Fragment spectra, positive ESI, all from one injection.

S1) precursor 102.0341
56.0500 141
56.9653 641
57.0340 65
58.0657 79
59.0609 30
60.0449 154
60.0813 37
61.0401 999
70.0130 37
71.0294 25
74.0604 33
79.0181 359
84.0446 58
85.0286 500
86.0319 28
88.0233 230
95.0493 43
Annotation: No confident formula. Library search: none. Retention 0.5 min.

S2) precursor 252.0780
58.0656 34
80.9481 127
84.0810 38
135.0034 277 C3H2N3NaO2+•
140.0688 106 C5H11NNaO2+
149.0148 898 C5H6N2NaS+
150.0183 54
165.0097 999 C5H6N2NaOS+
166.0130 49
178.0415 604 C6H9N3NaS+
184.9804 339
192.0572 330 C7H11N3NaS+
193.0052 109 C6H6N2NaO2S+
194.0230 106
208.0520 55 C7H11N3NaOS+
208.0885 467 C8H15N3NaS+
209.0925 35
252.0781 924 C9H15N3NaO2S+ precursor
Annotation: [M+Na]+ of C9H15N3O2S; a weak lead is Ergothioneine, C[N+](C)(C)C(Cc1cnc([S-])[nH]1)C(=O)O or something close to it. (p = 0.52). Retention 0.3 min.
Ranked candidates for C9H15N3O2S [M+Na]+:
Ergothioneine, C[N+](C)(C)C(Cc1cnc([S-])[nH]1)C(=O)O, p=45%
not listed, p=55%

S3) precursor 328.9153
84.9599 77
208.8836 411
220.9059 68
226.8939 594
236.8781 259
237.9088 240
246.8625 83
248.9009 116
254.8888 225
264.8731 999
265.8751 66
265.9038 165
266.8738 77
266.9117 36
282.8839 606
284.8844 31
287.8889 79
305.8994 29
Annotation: Likely inorganic or metal-containing ion. (p = 0.80). Retention 0.2 min.

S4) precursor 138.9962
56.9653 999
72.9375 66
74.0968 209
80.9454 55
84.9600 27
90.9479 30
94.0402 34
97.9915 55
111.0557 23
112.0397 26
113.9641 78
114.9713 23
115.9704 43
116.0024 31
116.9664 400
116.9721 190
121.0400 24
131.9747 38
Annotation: Likely inorganic or metal-containing ion. (p = 0.80). Retention 0.2 min.

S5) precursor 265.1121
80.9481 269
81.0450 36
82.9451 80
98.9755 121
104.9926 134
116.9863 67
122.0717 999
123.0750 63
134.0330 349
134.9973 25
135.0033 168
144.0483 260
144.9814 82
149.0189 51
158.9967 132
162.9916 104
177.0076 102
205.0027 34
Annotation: Ion formula C12H17N4OS+; adduct and structure open. Much of the strong signal is not assigned to this ion. Retention 0.3 min.

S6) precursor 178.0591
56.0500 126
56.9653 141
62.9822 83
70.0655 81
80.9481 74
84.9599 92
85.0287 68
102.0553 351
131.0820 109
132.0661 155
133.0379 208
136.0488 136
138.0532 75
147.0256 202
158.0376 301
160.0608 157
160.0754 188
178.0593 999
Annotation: Ion formula C6H9N3NaO2+; adduct and structure open. Another ion of the same compound would help confirm this. Retention 0.3 min.

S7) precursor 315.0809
80.9481 67
135.0034 999 C2H3N2O5+
136.0068 34
136.0487 59
140.0688 105 C5H11NNaO2+
162.0503 23
182.0429 40
191.0410 99
191.0774 42
257.0748 21
315.0805 418 C10H16N2NaO8+ precursor
Annotation: [M+Na]+ of C10H16N2O8, probably EDTA, O=C(O)CN(CCN(CC(=O)O)CC(=O)O)CC(=O)O. (p = 0.83). Retention 0.3 min.
Ranked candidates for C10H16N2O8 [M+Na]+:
EDTA, O=C(O)CN(CCN(CC(=O)O)CC(=O)O)CC(=O)O, p=83%
O=CC(O)N(CCN(CC(=O)O)CC(=O)O)CC(=O)O, p=5%
not listed, p=12%

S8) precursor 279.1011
56.0500 219 C3H6N+
80.9481 65
84.0446 473 C4H6NO+
86.0966 94 C5H12N+
102.0552 73 C4H8NO2+
104.0531 788 C4H10NS+
104.1072 434 C5H14NO+
120.0812 320 C8H10N+
130.0504 207 C5H8NO3+
132.0661 338 C5H10NO3+
133.0323 714 C5H9O2S+
150.0587 999 C5H12NO2S+
168.0659 86 C8H10NO3+
178.0092 78
216.0692 78 C9H14NO3S+
221.0188 547
261.0462 90
279.1016 97 C10H19N2O5S+ precursor
Annotation: Tentatively gamma-Glutamylmethionine, CSCCC(NC(=O)CCC(N)C(=O)O)C(=O)O (C10H18N2O5S, [M+H]+). (p = 0.64). Retention 0.5 min.
Ranked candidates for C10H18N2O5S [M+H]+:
gamma-Glutamylmethionine, CSCCC(NC(=O)CCC(N)C(=O)O)C(=O)O, p=64%
not listed, p=36%

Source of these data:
Organism or sample type: Mus musculus
Instrument: Q Exactive
Preparation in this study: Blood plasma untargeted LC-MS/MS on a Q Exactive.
Study design: Mice were raised for 10 weeks under normal oxygen or intermittent hypoxia. Blood plasma was profiled by untargeted LC-MS to look for metabolic differences.
This injection: material: blood plasma; time: 10 weeks
Data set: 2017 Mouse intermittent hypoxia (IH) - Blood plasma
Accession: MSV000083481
